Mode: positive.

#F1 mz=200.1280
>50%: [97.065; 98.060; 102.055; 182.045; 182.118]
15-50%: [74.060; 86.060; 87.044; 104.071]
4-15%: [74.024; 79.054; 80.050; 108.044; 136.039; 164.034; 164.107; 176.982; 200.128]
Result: Composition C10H18NO3+; not identified further. (p = 0.98). Observed at 3.1 min.
Fragment ions: 200.128 = C10H18NO3+ (precursor); 182.118 = C10H16NO2+ loss of H2O; 164.107 = C10H14NO+ loss of 2 H2O; 108.044 = C6H6NO+ loss of C4H12O2; 104.071 = C4H10NO2+ loss of C6H8O; 102.055 = C4H8NO2+ loss of C6H10O; 98.060 = C5H8NO+; 97.065 = C6H9O+; 87.044 = C4H7O2+; 86.060 = C4H8NO+; 80.050 = C5H6N+; 79.054 = C6H7+; 74.060 = C3H8NO+; 74.024 = C2H4NO2+

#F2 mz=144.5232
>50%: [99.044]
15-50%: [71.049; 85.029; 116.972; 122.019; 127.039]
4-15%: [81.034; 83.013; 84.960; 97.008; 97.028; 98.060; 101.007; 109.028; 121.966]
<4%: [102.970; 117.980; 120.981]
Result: No confident match or formula. Observed at 3.5 min.

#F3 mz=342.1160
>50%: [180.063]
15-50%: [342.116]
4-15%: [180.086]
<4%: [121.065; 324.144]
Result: Losses from the precursor: C6H10O5 to 180.063. Candidate ion formulas, none certain: C13H21NNaO8+ (84% of fragment height). The first would be C13H21NO8 as [M+Na]+. Assuming C13H21NNaO8+: main product ions: 180.086 C6H14NO5+, 180.063 C7H11NNaO3+. Observed at 3.6 min.

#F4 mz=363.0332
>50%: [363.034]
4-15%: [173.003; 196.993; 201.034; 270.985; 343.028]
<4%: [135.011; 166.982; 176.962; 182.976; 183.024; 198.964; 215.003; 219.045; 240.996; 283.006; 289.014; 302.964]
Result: Tentative composition C16H11O10+. May be an in-source fragment. Observed at 5.0 min.

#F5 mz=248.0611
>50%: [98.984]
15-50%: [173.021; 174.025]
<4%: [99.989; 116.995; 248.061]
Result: Tentative composition C6H16O8P+. What was isolated is the M+1 isotope of that ion. (p = 0.59). Observed at 5.0 min.

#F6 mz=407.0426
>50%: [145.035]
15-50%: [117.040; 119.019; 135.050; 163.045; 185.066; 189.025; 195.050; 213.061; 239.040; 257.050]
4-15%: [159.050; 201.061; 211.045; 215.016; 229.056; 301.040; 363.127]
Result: Composition C12H16NaO14+; not identified further. Likely class: Carboxylic acids and derivatives. Another ion of the same compound would help confirm this. (p = 0.98). Observed at 5.3 min.
Fragment ions: 301.040 = C8H13O12+; 257.050 = C7H13O10+; 239.040 = C7H11O9+; 229.056 = C6H13O9+; 215.016 = C6H8NaO7+; 213.061 = C6H13O8+; 211.045 = C6H11O8+; 201.061 = C5H13O8+; 195.050 = C6H11O7+; 189.025 = C3H9O9+; 185.066 = C5H13O7+

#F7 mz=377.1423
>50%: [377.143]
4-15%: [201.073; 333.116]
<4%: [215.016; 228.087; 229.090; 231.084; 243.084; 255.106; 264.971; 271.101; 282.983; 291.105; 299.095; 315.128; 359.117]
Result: Losses from the precursor: C6H6 to 299.095, C6H10O4 to 231.084. Candidate ion formulas, none certain: C20H25O5S+ (79% of fragment height). Observed at 5.3 min.

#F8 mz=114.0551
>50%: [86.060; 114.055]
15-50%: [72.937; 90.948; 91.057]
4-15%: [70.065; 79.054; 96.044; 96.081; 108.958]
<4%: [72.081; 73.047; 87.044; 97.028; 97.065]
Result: Likely formula C5H7NO2 ([M+H]+, ion C5H8NO2+). (p = 0.83). Observed at 6.1 min.
Possible structures (probability): 0.06 Glutarimide, O=C1CCCC(=O)N1 as [M+H]+; 0.04 3-methyl-1H-pyrrole-2,5-diol, Cc1cc(O)[nH]c1O as [M+H]+; 0.03 N-acetylalanine, CC(=O)NC(C)C(=O)O as [M+H-H2O]+; 0.03 2,4-dimethyl-4H-1,3-oxazol-5-one, CC1=NC(C)C(=O)O1 as [M+H]+; 0.84 other
Fragment ions: 114.055 = C5H8NO2+ (precursor); 96.044 = C5H6NO+ loss of H2O; 86.060 = C4H8NO+ loss of CO; 70.065 = C4H8N+ loss of CO2

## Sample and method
Species: Solanum lycopersicum
Acquired on: Q Exactive
Sample: material: Leaves; extract: methanol-water (1:1); method: Scherzo column, positive ESI, Q Exactive
Data set: Tomato Endophyte Positive Mode
